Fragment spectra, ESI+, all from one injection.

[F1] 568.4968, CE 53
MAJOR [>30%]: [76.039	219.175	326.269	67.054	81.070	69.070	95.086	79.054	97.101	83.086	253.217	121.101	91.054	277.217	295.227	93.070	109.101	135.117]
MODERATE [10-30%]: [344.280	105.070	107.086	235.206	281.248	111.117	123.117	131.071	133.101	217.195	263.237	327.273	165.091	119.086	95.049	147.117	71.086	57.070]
Low-mass fragments fit 95.086 C7H11+, 81.070 C6H9+, 76.039 C2H6NO2+, 69.070 C5H9+, 67.054 C5H7+. Elutes at 3.0 min.

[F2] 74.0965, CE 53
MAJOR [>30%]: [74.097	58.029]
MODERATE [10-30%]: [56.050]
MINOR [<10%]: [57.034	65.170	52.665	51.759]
Tentative composition C4H12N+. Elutes at 2.6 min.

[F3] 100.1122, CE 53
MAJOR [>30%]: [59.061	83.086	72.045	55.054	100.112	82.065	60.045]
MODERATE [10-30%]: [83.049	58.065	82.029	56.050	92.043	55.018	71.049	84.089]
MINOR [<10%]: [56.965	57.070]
Neutral losses: NH3 to 83.086, C2H7N to 55.054. Ion formula C6H14N+; adduct and structure open. May be an in-source fragment. The spectrum may be mixed. Elutes at 2.6 min.

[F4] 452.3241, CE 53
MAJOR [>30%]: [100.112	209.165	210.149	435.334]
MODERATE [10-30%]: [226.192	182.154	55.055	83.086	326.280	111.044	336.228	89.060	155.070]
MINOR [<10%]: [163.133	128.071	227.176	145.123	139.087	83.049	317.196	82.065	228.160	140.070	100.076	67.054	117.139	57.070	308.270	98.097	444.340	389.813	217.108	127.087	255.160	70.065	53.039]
Low-mass fragments fit 111.044 C6H7O2+, 100.112 C6H14N+, 89.060 C4H9O2+, 83.086 C6H11+, 55.055 C4H7+. Formula candidates: C23H42N5O4+ 0.36. Elutes at 2.7 min.

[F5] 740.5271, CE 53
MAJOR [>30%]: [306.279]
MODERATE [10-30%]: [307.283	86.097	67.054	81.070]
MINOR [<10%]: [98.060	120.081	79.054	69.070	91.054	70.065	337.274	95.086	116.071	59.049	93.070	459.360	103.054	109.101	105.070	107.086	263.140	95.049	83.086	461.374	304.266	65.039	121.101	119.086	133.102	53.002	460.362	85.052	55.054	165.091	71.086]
Peaks explained: 306.279 C20H36NO+, 86.097 C5H12N+. [M+H]+ of C41H74NO8P; a weak lead is LNAPE 18:2/N-18:2, CCCCCC=CCC=CCCCCCCCC(=O)NCCOP(=O)(O)OCC(O)COC(=O)CCCCCCCC=CCC=CCCCCC or something close to it. Class: Glycerophospholipids. Elutes at 3.0 min.
Candidates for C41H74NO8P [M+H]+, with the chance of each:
- 0.58 LNAPE 18:2/N-18:2, CCCCCC=CCC=CCCCCCCCC(=O)NCCOP(=O)(O)OCC(O)COC(=O)CCCCCCCC=CCC=CCCCCC
- 0.42 something else

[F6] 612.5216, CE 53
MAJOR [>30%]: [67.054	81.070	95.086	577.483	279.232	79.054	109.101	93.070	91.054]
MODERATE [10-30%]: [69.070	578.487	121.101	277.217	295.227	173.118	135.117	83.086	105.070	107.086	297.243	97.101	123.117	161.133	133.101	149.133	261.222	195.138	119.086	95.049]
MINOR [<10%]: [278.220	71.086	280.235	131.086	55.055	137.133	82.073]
Neutral losses: H2O + NH3 to 577.483. Fragment formulas: 577.483 C36H65O5+, 279.232 C18H31O2+, 95.086 C7H11+, 81.070 C6H9+, 79.054 C6H7+, 67.054 C5H7+. Tentative composition C36H70NO6+. Elutes at 3.0 min.

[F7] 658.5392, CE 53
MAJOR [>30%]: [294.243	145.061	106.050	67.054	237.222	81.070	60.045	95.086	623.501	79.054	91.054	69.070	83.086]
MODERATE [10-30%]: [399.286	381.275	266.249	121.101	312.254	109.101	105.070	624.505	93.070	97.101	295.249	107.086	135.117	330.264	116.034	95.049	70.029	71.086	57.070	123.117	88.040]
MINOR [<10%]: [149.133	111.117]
Neutral losses: H2O + NH3 to 623.501. [M+NH4]+ of C36H68N2O7; a weak lead is CCCCCCCCCCCCCCCCCCC(=O)OC(CCCCC)CCCCCC(=O)NCC(=O)NC(CO)C(=O)O or something close to it. Class: Carboxylic acids and derivatives. Elutes at 3.1 min.

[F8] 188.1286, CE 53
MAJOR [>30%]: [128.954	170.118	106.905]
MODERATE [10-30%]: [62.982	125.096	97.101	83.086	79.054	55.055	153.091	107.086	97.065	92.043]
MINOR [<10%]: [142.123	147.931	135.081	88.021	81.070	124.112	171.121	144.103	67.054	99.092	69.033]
Neutral losses: H2O to 170.118, H2O + NH3 to 153.091, C3H9NO2 to 97.065. Assigned ions: 170.118 C9H16NO2+, 125.096 C8H13O+, 97.101 C7H13+, 83.086 C6H11+, 79.054 C6H7+, 55.055 C4H7+. Ion formula C9H18NO3+; adduct and structure open. Elutes at 2.7 min.
Candidates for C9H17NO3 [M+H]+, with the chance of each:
- 0.11 9-amino-9-oxononanoic acid, NC(=O)CCCCCCCC(=O)O
- 0.89 something else

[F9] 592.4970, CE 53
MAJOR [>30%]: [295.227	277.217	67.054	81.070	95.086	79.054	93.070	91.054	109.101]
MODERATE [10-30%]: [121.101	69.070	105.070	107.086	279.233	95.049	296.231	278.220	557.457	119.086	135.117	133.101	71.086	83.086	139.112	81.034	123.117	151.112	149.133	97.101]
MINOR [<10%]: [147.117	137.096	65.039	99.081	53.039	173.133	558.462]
Ion C36H66NO5+, likely [M+NH4]+ of C36H62O5; structure open. Elutes at 3.0 min.

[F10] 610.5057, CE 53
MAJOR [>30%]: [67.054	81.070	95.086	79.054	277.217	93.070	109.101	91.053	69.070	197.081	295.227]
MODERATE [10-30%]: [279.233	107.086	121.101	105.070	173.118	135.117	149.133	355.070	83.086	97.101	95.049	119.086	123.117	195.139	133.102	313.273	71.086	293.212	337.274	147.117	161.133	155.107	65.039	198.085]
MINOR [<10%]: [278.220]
Tentative composition C36H68NO6+. Another ion of the same compound would help confirm this. Elutes at 3.1 min.

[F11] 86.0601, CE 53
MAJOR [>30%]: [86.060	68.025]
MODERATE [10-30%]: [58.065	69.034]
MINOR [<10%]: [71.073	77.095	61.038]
Neutral losses: NH3 to 69.034, CO to 58.065. Fragment formulas: 69.034 C4H5O+, 58.065 C3H8N+. Tentative composition C4H8NO+. Elutes at 2.8 min.

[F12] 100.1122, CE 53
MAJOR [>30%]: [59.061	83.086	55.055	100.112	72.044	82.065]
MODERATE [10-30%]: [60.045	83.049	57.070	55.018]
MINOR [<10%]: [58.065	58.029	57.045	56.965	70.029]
Neutral losses: NH3 to 83.086, C2H7N to 55.055. Peaks explained: 83.086 C6H11+, 57.070 C4H9+, 55.055 C4H7+. Ion formula C6H14N+; adduct and structure open. May be an in-source fragment. The spectrum may be mixed. Elutes at 3.1 min.

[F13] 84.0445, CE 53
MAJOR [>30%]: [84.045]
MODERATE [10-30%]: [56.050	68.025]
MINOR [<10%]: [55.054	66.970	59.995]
Neutral losses: CO to 56.050. Ion formula C4H6NO+; adduct and structure open. Elutes at 3.0 min.

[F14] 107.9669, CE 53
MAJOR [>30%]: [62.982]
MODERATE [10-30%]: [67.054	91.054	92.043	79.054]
No confident match or formula. Elutes at 2.8 min.

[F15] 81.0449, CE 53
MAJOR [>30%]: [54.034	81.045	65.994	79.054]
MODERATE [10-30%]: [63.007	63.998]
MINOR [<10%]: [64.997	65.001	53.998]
Neutral losses: HCN to 54.034. Ion C4H5N2+, likely [M+H]+ of C4H4N2; structure open. Elutes at 3.1 min.

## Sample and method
Study organism: Mus musculus
Mass spectrometer: Thermo Q Exactive Orbitrap
Study design: Germ-free NOD mice were colonized with stool microbiota from human trial participants who did or did not respond to short-chain fatty acid biotherapy. Stool metabolomes of the pups were compared between mice receiving responder and non-responder microbiota.
Preparation in this study: Stool homogenized in 50% acetonitrile, extracted with cold methanol containing labelled internal standards; 10 uL injected on HILIC (ZIC-pHILIC) LC-MS, Q Exactive Orbitrap, full scan with polarity switching, 85-1275 m/z; IDEOM processing.
This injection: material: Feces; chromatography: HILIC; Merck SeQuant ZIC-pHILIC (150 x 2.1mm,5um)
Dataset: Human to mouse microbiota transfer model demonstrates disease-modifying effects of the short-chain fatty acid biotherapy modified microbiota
